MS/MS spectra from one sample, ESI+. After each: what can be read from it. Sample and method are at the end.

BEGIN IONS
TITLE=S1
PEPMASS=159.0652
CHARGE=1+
57.0338 98 C3H5O+
61.0286 12 C2H5O2+
72.9371 7
99.0441 11 C5H7O2+
106.9919 12
113.9637 28
114.0914 8
115.0466 35
117.0545 20 C5H9O3+
124.0520 13 C7H8O2+•
125.0025 19
128.9507 10
131.9744 7
159.0652 100 C7H11O4+ precursor
END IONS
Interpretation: C7H11O4+; most likely C7H10O4 as [M+H]+. No structure assigned. Eluted at 1.5 min.
Candidates, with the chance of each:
  2-acetyloxyprop-1-enyl acetate, CC(=O)OC=C(C)OC(C)=O as [M+H]+ 0.11
  [(E)-3-acetyloxyprop-2-enyl] acetate, CC(=O)OC=CCOC(C)=O as [M+H]+ 0.07
  Glyceryl diacetate, CC(=O)OCC(CO)OC(C)=O as [M+H-H2O]+ 0.04
  none of these 0.78

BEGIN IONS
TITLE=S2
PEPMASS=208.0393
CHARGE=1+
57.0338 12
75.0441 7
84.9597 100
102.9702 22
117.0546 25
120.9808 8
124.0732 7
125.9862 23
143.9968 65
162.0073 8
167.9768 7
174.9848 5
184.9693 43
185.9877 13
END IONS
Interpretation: Fragments with one fitting formula: 117.0546 C5H9O3+, 75.0441 C3H7O2+, 57.0338 C3H5O+. Eluted at 1.5 min.

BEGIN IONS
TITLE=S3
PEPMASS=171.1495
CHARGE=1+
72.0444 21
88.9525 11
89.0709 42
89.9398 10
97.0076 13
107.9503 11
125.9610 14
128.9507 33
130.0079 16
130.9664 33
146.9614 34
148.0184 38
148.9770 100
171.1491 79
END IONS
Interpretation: Best ion formula, uncertain: C9H19N2O+. Much of the strong signal is not assigned to this ion. Eluted at 1.5 min.

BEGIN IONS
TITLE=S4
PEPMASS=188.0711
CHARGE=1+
85.0284 7 C4H5O2+
111.0440 15 C6H7O2+
118.0651 14 C8H8N+
123.0805 7
129.0546 55
142.9819 7
144.0808 19 C10H10N+
146.0600 100 C9H8NO+
147.0635 9
163.9404 10
164.9842 13
165.9816 8
181.9507 9
188.0706 50 C11H10NO2+ precursor
END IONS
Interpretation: Best ion formula, uncertain: C11H10NO2+. Eluted at 1.5 min.

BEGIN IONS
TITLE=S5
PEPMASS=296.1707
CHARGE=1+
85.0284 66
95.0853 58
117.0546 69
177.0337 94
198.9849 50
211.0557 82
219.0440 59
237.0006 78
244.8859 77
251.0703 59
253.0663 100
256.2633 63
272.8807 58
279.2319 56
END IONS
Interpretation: Fragments with one fitting formula: 117.0546 C5H9O3+, 95.0853 C7H11+, 85.0284 C4H5O2+. Eluted at 1.5 min.

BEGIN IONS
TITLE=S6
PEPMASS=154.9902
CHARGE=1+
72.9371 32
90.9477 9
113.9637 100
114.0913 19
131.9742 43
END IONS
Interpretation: Reads as inorganic or metal-containing ion. Eluted at 1.5 min.

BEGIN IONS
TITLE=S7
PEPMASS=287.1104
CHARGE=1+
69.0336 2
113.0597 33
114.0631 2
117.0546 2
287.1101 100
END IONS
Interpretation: Fragments with one fitting formula: 117.0546 C5H9O3+, 113.0597 C6H9O2+, 69.0336 C4H5O+. Candidate ion formulas, none certain: C11H20NaO7+ 0.11. Eluted at 1.5 min.

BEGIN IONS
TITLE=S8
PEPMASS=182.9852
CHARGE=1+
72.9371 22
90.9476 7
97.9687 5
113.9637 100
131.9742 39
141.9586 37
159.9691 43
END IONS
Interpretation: Reads as inorganic or metal-containing ion. Eluted at 1.6 min.

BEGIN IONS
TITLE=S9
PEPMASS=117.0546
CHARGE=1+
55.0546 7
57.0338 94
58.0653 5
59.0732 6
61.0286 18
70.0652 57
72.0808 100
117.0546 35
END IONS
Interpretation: Mass differences fit C2H4O2 to 57.0338. Fragments with one fitting formula: 61.0286 C2H5O2+, 57.0338 C3H5O+, 55.0546 C4H7+. Eluted at 1.6 min.

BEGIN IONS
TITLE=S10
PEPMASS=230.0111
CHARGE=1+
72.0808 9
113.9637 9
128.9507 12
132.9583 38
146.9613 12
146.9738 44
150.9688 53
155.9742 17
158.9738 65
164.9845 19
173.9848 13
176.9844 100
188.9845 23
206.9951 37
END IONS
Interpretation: Reads as inorganic or metal-containing ion. Eluted at 1.6 min.

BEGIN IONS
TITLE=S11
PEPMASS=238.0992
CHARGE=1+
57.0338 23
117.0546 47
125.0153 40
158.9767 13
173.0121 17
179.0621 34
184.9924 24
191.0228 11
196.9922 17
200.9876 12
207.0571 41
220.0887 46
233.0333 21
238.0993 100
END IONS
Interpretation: The ion is C13H17ClNO+. Eluted at 1.6 min.

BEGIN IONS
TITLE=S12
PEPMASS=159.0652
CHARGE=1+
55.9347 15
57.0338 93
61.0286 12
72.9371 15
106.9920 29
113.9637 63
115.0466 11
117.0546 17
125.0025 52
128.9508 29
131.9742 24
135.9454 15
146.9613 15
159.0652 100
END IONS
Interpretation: C7H11O4+; most likely C7H10O4 as [M+H]+. No structure assigned. Much of the strong signal is not assigned to this ion. Eluted at 1.6 min.

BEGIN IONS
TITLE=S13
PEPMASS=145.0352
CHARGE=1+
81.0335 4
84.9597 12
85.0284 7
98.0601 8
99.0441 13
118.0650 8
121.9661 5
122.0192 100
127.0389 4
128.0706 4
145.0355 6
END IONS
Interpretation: Fragments with one fitting formula: 99.0441 C5H7O2+, 85.0284 C4H5O2+. Eluted at 1.6 min.

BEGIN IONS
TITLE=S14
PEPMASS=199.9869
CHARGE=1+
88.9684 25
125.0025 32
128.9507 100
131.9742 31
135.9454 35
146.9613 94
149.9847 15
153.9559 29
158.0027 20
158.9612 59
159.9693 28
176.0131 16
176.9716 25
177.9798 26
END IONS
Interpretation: Reads as inorganic or metal-containing ion. Eluted at 1.6 min.

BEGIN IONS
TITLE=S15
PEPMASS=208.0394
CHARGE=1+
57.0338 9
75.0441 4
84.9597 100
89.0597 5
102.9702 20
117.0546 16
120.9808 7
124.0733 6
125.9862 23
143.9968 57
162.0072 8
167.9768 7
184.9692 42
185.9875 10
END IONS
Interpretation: Likely calcium adduct ion: CaC7H10N3O2+. Eluted at 1.6 min.

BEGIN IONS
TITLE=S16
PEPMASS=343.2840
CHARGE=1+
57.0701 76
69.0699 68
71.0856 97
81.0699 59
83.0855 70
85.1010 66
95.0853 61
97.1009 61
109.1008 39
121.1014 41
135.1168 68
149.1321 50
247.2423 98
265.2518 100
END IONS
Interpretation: Fragments with one fitting formula: 135.1168 C10H15+, 121.1014 C9H13+, 109.1008 C8H13+, 97.1009 C7H13+, 95.0853 C7H11+, 85.1010 C6H13+, 83.0855 C6H11+, 81.0699 C6H9+, 71.0856 C5H11+, 69.0699 C5H9+, 57.0701 C4H9+. Eluted at 1.6 min.

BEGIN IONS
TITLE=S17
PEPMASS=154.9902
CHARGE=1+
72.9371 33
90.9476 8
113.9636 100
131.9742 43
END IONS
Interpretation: Reads as inorganic or metal-containing ion. Eluted at 1.6 min.

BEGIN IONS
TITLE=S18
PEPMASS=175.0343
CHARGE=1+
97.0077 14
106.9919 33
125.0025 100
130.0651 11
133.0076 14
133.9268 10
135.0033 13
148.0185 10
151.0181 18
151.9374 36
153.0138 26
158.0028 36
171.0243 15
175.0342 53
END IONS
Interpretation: Unknown. Eluted at 1.6 min.

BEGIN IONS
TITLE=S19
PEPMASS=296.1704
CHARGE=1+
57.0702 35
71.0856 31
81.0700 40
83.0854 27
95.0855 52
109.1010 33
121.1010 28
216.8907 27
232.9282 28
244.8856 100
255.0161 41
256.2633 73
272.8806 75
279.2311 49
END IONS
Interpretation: Fragments with one fitting formula: 95.0855 C7H11+, 83.0854 C6H11+, 81.0700 C6H9+, 71.0856 C5H11+, 57.0702 C4H9+. Eluted at 1.6 min.

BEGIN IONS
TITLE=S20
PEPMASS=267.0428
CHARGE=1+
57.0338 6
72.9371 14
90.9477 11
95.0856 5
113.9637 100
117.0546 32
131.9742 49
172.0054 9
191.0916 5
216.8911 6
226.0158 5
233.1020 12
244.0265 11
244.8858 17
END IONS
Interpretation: Likely iron adduct ion: FeC10H15N2O3+. Eluted at 1.7 min.

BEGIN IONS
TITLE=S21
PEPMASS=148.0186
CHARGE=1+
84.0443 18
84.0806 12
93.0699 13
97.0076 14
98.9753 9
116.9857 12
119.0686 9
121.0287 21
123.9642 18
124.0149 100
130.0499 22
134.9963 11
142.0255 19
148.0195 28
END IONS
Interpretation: Not annotated. Eluted at 1.7 min.

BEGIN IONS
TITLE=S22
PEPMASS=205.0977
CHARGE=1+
60.0424 6
60.0458 17
139.9822 17
141.9780 5
144.0809 6 C10H10N+
146.0600 38 C9H8NO+
159.0908 5 C10H11N2+ tryptophan immonium
163.0027 9
163.9403 6
178.0499 6
181.9509 4
188.0706 100 C11H10NO2+
189.0740 12
END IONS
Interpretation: Likely Tryptophan, NC(Cc1c[nH]c2ccccc12)C(=O)O (C11H12N2O2, [M+H]+). Class: Indoles and derivatives. A better scan would help confirm this. Eluted at 1.7 min.
Candidates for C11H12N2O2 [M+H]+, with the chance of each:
  Tryptophan, NC(Cc1c[nH]c2ccccc12)C(=O)O 0.71
  none of these 0.29

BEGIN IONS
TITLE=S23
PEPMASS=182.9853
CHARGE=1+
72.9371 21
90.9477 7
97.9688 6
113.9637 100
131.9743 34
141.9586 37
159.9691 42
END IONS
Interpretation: Reads as inorganic or metal-containing ion. Eluted at 1.7 min.

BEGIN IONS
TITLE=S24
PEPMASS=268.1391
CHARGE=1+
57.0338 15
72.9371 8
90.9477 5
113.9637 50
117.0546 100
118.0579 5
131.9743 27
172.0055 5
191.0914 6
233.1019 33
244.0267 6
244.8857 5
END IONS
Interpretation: Mass differences fit H2O + NH3 to 233.1019. Fragments with one fitting formula: 117.0546 C5H9O3+, 57.0338 C3H5O+. Eluted at 1.7 min.

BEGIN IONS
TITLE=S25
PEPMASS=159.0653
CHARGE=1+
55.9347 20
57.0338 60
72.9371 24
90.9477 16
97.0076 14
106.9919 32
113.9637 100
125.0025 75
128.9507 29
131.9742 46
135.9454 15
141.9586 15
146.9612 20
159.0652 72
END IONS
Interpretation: C7H11O4+; most likely C7H10O4 as [M+H]+. No structure assigned. Much of the strong signal is not assigned to this ion. Eluted at 1.7 min.

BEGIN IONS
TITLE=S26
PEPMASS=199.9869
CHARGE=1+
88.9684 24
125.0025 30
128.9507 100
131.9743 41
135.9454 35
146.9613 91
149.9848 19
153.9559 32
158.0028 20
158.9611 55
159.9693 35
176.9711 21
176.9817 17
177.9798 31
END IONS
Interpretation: Reads as inorganic or metal-containing ion. Eluted at 1.7 min.

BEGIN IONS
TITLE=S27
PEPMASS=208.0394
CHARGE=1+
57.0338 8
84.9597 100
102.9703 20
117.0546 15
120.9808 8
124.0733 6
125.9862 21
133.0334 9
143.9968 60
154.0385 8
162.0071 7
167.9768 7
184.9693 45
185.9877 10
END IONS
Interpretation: Likely calcium adduct ion: CaC7H10N3O2+. Eluted at 1.7 min.

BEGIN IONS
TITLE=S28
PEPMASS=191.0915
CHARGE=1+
57.0338 99 C3H5O+
75.0440 100 C3H7O2+
87.0440 11 C4H7O2+
116.9661 12
131.0702 21 C6H11O3+
139.9821 26
149.0808 6 C6H13O4+
149.9406 7
154.9693 5
166.9864 5
167.9768 65
168.0244 6
168.9771 6
191.0905 7 C8H15O5+ precursor
END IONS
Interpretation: C8H15O5+; most likely C8H14O5 as [M+H]+. No structure assigned. Eluted at 1.7 min.

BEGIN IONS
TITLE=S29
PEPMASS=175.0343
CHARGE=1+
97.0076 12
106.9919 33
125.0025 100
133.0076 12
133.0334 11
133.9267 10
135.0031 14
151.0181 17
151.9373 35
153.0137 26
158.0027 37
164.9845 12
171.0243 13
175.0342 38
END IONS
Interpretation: Unassigned. Eluted at 1.7 min.

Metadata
Sample origin: Baboon
Mass spectrometer: Q Exactive
Study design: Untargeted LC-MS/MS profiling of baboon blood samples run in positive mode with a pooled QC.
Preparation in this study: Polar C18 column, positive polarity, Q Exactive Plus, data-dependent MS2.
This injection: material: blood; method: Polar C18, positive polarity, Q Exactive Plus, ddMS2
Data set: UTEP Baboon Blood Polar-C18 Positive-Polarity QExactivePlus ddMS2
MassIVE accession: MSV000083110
